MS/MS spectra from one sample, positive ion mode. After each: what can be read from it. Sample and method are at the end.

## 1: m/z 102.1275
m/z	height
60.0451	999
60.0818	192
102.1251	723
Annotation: Mass differences fit C3H6 to 60.0818. Low-mass fragments fit 60.0818 C3H10N+. No formula scored well. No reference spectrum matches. RT = 0.1 min

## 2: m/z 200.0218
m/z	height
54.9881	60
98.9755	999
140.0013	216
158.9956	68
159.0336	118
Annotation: Likely calcium adduct ion: CaC6H10NO4+. RT = 0.1 min

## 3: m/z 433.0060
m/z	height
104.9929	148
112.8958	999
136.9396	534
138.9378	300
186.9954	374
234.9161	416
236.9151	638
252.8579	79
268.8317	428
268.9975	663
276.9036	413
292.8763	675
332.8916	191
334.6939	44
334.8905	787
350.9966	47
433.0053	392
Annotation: Reads as inorganic or metal-containing ion. RT = 0.4 min

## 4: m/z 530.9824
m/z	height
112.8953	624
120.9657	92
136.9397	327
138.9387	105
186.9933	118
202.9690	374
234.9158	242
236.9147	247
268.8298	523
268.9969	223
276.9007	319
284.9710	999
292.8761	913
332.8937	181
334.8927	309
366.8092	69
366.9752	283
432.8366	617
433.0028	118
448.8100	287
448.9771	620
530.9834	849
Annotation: Reads as inorganic or metal-containing ion. RT = 0.4 min

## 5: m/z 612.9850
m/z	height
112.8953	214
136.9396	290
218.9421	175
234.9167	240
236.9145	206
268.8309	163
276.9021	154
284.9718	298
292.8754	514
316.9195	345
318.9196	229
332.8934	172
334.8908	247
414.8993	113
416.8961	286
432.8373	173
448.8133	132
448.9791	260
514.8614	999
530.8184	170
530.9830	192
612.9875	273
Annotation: Reads as inorganic or metal-containing ion. RT = 0.4 min

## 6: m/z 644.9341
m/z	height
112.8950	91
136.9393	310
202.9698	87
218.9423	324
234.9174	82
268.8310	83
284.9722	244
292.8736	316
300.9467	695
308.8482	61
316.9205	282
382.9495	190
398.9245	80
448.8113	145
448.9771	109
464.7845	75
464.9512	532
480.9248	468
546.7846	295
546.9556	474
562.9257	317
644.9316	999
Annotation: Reads as inorganic or metal-containing ion. RT = 0.4 min

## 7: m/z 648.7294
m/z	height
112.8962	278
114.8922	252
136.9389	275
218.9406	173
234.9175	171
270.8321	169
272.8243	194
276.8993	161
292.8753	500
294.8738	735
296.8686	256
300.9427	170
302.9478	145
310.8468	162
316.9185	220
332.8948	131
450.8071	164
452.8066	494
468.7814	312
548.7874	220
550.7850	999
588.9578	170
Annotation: Reads as inorganic or metal-containing ion. RT = 0.4 min

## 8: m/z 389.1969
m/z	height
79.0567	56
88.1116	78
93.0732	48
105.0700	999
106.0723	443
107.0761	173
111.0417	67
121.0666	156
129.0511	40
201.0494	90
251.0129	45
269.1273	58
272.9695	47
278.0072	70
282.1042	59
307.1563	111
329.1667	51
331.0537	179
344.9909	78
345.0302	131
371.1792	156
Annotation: Low-mass fragments fit 105.0700 C8H9+, 88.1116 C5H14N+. No formula scored well. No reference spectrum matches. RT = 0.6 min

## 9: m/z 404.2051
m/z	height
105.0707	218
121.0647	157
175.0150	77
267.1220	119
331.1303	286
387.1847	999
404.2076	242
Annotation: Ion formula probably C22H30NO6+. Much of the strong signal is not assigned to this ion. RT = 0.6 min

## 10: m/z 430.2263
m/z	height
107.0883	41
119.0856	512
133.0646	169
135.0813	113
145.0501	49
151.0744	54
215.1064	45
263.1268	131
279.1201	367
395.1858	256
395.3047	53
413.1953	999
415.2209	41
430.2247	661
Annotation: Low-mass fragments fit 135.0813 C9H11O+, 119.0856 C9H11+. No formula scored well. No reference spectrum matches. RT = 0.7 min

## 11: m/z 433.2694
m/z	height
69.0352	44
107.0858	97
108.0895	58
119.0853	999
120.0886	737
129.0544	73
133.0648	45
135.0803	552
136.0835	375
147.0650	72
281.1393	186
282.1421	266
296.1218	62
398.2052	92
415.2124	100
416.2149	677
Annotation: Low-mass fragments fit 119.0853 C9H11+, 107.0858 C8H11+. No formula scored well. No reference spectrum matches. RT = 0.7 min

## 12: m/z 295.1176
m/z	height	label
79.0544	54	C6H7+
105.0693	85	C8H9+
107.0861	42	C8H11+
133.0642	999	C9H9O+
137.0989	41
151.0757	51	C9H11O2+
162.0968	61
165.0172	67	C8H5O4+
222.1215	79
231.2140	58
235.1659	42
249.2208	63
277.1138	107
277.2196	458
278.1856	69
295.1157	582	precursor
Annotation: Ion C15H19O6+, likely [M+H]+ of C15H18O6; structure open. A better scan would help confirm this. RT = 0.8 min

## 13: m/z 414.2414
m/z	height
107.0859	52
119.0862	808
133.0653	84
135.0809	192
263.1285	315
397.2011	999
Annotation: Low-mass fragments fit 135.0809 C9H11O+, 119.0862 C9H11+, 107.0859 C8H11+. Formula candidates: C20H36N3O4S+ 0.20. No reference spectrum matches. RT = 0.9 min

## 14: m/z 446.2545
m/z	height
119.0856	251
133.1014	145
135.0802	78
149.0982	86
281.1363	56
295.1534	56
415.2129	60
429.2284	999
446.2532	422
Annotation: Mass differences fit NH3 to 429.2284. Low-mass fragments fit 133.1014 C10H13+, 119.0856 C9H11+. No formula scored well. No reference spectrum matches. RT = 0.9 min

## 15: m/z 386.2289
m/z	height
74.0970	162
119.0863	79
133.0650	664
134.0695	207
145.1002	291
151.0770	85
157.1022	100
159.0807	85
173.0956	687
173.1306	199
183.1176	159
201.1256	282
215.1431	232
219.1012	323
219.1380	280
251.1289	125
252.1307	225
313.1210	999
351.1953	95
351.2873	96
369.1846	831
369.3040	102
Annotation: Low-mass fragments fit 157.1022 C12H13+, 119.0863 C9H11+, 74.0970 C4H12N+. No formula scored well. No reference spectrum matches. RT = 1.0 min

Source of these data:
Run type: pooled QC
Method: reversed-phase LC-MS QTOF positive mode
Data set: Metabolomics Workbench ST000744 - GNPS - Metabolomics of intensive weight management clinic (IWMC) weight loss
